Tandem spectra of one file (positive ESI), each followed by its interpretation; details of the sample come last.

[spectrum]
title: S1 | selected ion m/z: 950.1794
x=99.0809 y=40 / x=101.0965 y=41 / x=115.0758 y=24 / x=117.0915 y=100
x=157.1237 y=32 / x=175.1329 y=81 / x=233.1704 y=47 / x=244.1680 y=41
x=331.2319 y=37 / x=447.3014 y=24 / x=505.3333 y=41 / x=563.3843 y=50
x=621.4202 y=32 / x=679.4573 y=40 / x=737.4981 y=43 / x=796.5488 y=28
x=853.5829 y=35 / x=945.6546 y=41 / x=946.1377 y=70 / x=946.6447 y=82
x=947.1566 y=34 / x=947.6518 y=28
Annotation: Low-mass fragments fit 115.0758 C6H11O2+, 101.0965 C6H13O+. It comes off at 9.7 min.

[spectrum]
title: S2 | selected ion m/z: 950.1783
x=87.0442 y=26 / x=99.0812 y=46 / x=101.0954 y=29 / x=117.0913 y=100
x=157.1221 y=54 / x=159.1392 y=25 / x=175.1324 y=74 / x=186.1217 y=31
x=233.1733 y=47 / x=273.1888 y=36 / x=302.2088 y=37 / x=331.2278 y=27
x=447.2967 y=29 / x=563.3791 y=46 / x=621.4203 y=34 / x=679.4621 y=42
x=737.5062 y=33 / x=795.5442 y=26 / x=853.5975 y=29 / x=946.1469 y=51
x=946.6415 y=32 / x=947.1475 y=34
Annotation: Low-mass fragments fit 157.1221 C9H17O2+, 117.0913 C6H13O2+, 87.0442 C4H7O2+. It comes off at 9.7 min.

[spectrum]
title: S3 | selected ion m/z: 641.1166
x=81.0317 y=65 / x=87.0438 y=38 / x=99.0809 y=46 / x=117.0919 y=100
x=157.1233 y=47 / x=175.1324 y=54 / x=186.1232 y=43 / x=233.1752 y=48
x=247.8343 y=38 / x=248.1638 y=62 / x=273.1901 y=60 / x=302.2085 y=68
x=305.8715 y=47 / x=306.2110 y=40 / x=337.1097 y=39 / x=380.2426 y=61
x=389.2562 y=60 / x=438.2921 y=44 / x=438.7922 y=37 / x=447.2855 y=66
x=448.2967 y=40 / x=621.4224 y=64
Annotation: Best ion formula, uncertain: C30H25O16+. This scan alone may not settle the call. Some main peaks are unassigned, so the spectrum may be mixed. It comes off at 9.8 min.

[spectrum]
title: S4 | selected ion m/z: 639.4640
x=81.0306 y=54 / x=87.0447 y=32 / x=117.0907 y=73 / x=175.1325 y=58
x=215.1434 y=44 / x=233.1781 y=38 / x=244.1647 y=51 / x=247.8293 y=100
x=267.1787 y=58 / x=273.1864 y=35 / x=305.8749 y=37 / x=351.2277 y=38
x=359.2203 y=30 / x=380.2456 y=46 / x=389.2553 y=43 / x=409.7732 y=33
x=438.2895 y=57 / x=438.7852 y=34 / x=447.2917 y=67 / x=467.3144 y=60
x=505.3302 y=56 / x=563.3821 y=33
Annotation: Low-mass fragments fit 117.0907 C6H13O2+. It comes off at 9.8 min.

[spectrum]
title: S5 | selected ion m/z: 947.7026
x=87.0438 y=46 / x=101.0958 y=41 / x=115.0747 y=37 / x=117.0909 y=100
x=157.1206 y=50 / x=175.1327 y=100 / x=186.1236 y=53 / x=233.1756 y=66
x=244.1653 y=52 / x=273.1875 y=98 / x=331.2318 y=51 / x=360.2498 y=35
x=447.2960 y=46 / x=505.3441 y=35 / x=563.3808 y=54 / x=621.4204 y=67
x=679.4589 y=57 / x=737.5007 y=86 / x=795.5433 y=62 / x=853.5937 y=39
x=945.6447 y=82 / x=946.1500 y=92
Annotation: Low-mass fragments fit 117.0909 C6H13O2+, 101.0958 C6H13O+, 87.0438 C4H7O2+. It comes off at 9.8 min.

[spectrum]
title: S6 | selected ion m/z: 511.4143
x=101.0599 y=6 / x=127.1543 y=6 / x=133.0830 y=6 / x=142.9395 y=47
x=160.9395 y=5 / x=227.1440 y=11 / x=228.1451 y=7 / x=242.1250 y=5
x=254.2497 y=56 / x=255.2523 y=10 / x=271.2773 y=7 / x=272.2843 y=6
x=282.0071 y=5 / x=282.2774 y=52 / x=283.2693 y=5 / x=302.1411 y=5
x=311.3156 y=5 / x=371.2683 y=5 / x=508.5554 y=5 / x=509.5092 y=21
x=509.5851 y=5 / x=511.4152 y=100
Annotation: Low-mass fragments fit 101.0599 C5H9O2+. It comes off at 9.8 min.

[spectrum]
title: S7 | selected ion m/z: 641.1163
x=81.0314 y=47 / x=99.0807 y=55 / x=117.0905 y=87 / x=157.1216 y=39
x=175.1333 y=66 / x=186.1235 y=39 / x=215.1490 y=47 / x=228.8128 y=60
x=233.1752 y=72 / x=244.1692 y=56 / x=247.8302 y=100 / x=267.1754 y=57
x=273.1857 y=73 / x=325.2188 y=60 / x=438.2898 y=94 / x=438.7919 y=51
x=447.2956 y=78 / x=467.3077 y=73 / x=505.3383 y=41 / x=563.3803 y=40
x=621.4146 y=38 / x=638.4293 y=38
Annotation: Best ion formula, uncertain: C30H25O16+. This scan alone may not settle the call. Some main peaks are unassigned, so the spectrum may be mixed. It comes off at 9.8 min.

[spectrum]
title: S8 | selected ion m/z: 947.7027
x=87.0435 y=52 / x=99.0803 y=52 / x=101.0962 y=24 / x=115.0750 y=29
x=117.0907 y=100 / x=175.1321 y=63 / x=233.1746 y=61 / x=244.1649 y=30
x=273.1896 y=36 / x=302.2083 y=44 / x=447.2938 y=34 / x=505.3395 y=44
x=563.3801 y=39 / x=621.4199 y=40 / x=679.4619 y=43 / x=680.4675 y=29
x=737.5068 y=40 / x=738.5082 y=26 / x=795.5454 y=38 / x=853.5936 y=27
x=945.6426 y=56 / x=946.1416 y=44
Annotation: Low-mass fragments fit 117.0907 C6H13O2+, 115.0750 C6H11O2+, 101.0962 C6H13O+, 99.0803 C6H11O+. It comes off at 9.8 min.

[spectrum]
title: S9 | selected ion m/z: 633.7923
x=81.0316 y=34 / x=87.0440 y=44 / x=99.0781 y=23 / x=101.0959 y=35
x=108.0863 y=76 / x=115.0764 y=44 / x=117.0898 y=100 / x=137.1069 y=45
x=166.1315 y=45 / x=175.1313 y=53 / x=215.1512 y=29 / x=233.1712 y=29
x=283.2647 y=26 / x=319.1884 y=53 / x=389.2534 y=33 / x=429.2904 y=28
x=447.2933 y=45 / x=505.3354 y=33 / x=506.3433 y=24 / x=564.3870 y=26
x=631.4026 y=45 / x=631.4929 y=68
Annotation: Low-mass fragments fit 137.1069 C8H13N2+, 101.0959 C6H13O+, 87.0440 C4H7O2+. It comes off at 9.8 min.

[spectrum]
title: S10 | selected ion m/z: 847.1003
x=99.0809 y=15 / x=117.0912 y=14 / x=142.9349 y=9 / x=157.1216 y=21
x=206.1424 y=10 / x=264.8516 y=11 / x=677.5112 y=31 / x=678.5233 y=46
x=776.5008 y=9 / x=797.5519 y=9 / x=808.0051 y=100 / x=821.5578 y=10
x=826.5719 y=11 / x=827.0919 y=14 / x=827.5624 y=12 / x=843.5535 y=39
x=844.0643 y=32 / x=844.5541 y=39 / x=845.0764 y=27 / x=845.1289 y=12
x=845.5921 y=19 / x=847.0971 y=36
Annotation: Mass differences fit HF to 827.0919. Low-mass fragments fit 117.0912 C6H13O2+. It comes off at 9.8 min.

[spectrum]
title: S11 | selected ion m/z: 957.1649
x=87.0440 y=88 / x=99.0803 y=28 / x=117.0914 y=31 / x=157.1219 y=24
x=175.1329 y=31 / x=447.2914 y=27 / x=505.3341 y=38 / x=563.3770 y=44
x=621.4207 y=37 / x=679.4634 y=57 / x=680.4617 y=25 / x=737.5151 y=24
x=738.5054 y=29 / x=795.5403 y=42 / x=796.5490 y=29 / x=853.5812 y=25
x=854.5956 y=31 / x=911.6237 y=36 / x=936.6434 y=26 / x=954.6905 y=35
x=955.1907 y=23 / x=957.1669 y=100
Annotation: Low-mass fragments fit 157.1219 C9H17O2+, 117.0914 C6H13O2+, 99.0803 C6H11O+, 87.0440 C4H7O2+. It comes off at 9.8 min.

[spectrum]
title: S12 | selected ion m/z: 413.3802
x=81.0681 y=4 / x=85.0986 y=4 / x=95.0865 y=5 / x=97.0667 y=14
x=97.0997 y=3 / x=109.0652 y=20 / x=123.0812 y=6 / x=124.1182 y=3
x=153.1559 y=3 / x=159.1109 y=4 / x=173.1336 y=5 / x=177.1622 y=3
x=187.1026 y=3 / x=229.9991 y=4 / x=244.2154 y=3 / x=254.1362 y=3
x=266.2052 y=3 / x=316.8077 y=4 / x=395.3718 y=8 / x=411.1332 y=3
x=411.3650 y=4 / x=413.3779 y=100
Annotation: Low-mass fragments fit 109.0652 C7H9O+. It comes off at 9.8 min.

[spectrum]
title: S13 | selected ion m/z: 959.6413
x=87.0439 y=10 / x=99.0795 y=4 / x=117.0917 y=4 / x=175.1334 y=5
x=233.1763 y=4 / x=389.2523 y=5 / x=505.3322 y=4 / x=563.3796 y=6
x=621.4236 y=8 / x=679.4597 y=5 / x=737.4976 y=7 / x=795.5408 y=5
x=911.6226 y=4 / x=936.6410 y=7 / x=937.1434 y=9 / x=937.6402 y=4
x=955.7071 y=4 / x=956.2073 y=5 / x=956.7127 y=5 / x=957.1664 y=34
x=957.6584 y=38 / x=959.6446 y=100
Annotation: Low-mass fragments fit 87.0439 C4H7O2+. It comes off at 9.9 min.

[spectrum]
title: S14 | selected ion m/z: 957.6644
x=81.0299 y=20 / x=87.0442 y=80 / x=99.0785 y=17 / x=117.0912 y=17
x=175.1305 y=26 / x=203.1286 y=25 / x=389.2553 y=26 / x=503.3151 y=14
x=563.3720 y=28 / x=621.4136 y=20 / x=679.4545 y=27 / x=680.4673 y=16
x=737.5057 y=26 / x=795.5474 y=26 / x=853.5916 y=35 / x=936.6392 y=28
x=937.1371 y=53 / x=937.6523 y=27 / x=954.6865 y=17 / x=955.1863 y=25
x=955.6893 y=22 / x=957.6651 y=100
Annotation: Low-mass fragments fit 117.0912 C6H13O2+, 87.0442 C4H7O2+. It comes off at 9.9 min.

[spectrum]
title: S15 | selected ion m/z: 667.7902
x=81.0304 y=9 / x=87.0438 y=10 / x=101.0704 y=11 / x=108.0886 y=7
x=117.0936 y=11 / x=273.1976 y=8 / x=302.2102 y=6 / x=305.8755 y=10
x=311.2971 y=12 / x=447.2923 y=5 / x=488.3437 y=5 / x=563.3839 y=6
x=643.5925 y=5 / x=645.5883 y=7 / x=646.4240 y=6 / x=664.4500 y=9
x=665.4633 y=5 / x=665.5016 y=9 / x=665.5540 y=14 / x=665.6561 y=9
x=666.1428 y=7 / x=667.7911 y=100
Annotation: Reads as inorganic or metal-containing ion. This scan alone may not settle the call. (p = 0.70). It comes off at 9.9 min.

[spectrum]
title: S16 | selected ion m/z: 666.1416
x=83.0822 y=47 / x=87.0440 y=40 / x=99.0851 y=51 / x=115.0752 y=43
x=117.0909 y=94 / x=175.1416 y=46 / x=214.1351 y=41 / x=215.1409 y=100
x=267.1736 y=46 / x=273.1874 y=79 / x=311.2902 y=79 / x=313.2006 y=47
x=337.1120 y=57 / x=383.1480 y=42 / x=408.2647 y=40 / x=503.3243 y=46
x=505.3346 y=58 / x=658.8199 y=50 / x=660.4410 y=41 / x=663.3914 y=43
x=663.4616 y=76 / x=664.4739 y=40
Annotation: Reads as inorganic or metal-containing ion. This scan alone may not settle the call. (p = 0.78). It comes off at 9.9 min.

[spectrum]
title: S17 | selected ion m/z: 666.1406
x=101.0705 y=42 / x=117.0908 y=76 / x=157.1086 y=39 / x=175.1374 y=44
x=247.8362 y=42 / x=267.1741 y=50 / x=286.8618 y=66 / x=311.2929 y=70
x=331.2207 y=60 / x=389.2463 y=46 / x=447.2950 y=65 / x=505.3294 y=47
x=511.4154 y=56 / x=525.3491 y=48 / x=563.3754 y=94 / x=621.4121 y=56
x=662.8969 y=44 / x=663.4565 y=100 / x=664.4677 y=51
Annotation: Reads as inorganic or metal-containing ion. This scan alone may not settle the call. (p = 0.78). It comes off at 9.9 min.

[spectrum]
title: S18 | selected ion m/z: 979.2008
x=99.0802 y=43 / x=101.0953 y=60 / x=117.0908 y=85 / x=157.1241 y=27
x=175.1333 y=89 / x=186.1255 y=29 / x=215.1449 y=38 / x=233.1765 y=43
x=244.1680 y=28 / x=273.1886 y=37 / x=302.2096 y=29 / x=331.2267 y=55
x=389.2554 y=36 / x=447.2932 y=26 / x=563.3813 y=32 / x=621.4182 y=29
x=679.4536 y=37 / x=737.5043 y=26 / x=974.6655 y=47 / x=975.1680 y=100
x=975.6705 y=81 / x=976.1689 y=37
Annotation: Low-mass fragments fit 117.0908 C6H13O2+, 99.0802 C6H11O+. It comes off at 10.0 min.

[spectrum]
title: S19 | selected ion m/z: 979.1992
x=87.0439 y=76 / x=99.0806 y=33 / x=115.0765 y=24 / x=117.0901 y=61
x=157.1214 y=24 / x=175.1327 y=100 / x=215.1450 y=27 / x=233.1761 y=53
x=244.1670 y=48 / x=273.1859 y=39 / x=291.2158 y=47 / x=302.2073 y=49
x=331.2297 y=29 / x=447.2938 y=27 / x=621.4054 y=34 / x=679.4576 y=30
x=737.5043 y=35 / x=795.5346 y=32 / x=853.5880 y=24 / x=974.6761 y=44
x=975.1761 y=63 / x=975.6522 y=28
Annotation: Low-mass fragments fit 99.0806 C6H11O+, 87.0439 C4H7O2+. It comes off at 10.0 min.

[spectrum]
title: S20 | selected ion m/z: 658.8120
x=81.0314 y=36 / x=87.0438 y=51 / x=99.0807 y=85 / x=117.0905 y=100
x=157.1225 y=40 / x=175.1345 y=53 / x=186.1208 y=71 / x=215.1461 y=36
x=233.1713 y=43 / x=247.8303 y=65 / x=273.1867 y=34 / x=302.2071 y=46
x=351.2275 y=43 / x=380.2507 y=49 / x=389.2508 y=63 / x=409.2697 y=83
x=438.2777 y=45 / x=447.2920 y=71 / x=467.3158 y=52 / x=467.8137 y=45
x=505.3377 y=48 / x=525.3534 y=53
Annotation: Low-mass fragments fit 157.1225 C9H17O2+, 117.0905 C6H13O2+, 99.0807 C6H11O+, 87.0438 C4H7O2+. It comes off at 10.0 min.

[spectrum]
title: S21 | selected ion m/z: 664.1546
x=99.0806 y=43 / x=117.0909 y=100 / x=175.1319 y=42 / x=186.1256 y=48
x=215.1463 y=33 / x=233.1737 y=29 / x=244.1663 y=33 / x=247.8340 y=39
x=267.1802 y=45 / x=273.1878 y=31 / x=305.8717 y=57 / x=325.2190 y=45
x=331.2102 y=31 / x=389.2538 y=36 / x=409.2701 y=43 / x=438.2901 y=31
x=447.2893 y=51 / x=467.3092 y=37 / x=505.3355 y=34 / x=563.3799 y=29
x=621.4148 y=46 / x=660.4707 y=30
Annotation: Low-mass fragments fit 117.0909 C6H13O2+, 99.0806 C6H11O+. It comes off at 10.0 min.

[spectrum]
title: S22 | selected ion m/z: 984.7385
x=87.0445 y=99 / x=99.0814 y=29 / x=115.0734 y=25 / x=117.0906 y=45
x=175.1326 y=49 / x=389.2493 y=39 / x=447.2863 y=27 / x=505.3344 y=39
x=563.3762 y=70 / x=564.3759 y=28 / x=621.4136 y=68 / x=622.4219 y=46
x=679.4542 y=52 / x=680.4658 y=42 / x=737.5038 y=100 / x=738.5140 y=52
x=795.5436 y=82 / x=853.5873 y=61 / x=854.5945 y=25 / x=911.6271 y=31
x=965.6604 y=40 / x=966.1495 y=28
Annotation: Low-mass fragments fit 117.0906 C6H13O2+, 87.0445 C4H7O2+. It comes off at 10.0 min.

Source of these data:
Source: Homo sapiens
MS platform: maXis
Preparation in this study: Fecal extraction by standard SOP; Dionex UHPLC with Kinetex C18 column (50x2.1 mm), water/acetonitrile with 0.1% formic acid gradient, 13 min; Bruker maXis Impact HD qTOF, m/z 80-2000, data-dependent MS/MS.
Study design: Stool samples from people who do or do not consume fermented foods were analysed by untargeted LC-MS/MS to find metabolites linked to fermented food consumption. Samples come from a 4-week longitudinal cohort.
Material: feces
Project: Danone fermentation study
Accession: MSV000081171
